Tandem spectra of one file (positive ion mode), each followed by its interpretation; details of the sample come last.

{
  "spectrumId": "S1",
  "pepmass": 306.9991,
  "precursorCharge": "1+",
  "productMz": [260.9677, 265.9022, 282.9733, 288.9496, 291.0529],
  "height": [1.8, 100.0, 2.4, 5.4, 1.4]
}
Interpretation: Reads as inorganic or metal-containing ion. Confidence 0.65. Elutes at 987 s. CE 35.

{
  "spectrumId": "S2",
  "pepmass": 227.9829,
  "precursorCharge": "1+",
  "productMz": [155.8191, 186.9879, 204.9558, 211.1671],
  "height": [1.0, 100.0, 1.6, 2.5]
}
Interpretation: Reads as inorganic or metal-containing ion. Confidence 0.65. Elutes at 987 s. CE 35.

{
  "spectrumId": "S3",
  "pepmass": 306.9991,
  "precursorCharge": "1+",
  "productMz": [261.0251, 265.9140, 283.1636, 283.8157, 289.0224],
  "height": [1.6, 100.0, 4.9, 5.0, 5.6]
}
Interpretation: Reads as inorganic or metal-containing ion. Confidence 0.65. Elutes at 989 s. CE 35.

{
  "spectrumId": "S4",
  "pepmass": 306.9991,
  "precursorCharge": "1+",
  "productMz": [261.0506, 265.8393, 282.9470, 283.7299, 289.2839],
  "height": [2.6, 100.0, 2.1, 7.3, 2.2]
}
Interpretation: Reads as inorganic or metal-containing ion. Confidence 0.65. Elutes at 992 s. CE 35.

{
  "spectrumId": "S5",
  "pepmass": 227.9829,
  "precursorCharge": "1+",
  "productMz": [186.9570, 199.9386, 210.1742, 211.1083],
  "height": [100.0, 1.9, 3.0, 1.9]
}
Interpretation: Reads as inorganic or metal-containing ion. Confidence 0.65. Elutes at 993 s. CE 35.

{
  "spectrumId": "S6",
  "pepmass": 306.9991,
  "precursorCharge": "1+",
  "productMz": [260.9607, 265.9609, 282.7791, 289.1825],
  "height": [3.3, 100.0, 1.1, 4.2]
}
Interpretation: Reads as inorganic or metal-containing ion. Confidence 0.65. Elutes at 994 s. CE 35.

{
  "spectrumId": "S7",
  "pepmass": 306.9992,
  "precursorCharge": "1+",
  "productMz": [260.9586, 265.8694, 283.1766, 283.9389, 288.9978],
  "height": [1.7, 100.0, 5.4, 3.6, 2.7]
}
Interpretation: Reads as inorganic or metal-containing ion. Confidence 0.65. Elutes at 1000 s. CE 35.

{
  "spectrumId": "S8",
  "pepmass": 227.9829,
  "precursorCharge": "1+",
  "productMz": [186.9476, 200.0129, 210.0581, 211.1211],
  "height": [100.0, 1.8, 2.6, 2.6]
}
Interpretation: Reads as inorganic or metal-containing ion. Confidence 0.65. Elutes at 1003 s. CE 35.

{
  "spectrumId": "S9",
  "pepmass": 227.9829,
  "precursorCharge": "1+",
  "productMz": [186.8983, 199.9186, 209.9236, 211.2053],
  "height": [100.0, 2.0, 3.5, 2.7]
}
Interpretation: Reads as inorganic or metal-containing ion. Confidence 0.65. Elutes at 1008 s. CE 35.

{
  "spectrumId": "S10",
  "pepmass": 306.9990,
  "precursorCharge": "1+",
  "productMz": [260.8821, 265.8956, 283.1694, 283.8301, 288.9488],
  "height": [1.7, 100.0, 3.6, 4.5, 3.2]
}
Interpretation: Reads as inorganic or metal-containing ion. Confidence 0.65. Elutes at 1013 s. CE 35.

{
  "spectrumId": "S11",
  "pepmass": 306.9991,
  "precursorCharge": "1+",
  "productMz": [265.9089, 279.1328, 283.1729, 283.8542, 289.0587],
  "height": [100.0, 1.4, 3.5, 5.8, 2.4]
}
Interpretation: Reads as inorganic or metal-containing ion. Confidence 0.65. Elutes at 1018 s. CE 35.

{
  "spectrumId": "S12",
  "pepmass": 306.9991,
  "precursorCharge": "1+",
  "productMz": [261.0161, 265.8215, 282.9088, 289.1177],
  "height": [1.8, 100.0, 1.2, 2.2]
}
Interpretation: Reads as inorganic or metal-containing ion. Confidence 0.65. Elutes at 1020 s. CE 35.

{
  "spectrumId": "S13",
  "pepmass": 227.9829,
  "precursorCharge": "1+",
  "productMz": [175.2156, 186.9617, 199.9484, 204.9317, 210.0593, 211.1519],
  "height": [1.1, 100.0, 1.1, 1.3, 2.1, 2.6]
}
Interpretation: Reads as inorganic or metal-containing ion. Confidence 0.65. Elutes at 1024 s. CE 35.

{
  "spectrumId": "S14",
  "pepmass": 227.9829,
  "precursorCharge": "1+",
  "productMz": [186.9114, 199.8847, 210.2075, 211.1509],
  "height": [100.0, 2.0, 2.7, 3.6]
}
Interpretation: Reads as inorganic or metal-containing ion. Confidence 0.65. Elutes at 1026 s. CE 35.

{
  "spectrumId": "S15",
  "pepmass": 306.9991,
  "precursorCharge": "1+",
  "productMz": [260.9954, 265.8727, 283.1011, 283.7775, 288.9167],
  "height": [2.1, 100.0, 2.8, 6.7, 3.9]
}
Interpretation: Reads as inorganic or metal-containing ion. Confidence 0.65. Elutes at 1028 s. CE 35.

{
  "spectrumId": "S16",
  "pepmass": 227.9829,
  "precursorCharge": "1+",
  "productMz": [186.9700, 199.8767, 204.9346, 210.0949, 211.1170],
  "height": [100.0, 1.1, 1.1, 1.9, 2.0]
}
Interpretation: Reads as inorganic or metal-containing ion. Confidence 0.65. Elutes at 1029 s. CE 35.

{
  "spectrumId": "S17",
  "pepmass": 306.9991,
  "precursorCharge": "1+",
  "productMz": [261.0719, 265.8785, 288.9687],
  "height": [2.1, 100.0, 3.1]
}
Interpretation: Reads as inorganic or metal-containing ion. This scan alone may not settle the call. Confidence 0.78. Elutes at 1030 s. CE 35.

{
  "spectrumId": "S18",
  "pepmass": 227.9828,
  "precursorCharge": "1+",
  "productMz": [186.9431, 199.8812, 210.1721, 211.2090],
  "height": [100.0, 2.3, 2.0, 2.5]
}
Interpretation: Reads as inorganic or metal-containing ion. Confidence 0.65. Elutes at 1031 s. CE 35.

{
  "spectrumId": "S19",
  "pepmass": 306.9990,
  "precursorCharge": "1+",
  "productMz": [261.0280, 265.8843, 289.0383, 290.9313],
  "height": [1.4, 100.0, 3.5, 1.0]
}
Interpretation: Reads as inorganic or metal-containing ion. Confidence 0.65. Elutes at 1033 s. CE 35.

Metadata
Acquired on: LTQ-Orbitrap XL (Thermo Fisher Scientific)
This injection: a blank or control run
Dataset: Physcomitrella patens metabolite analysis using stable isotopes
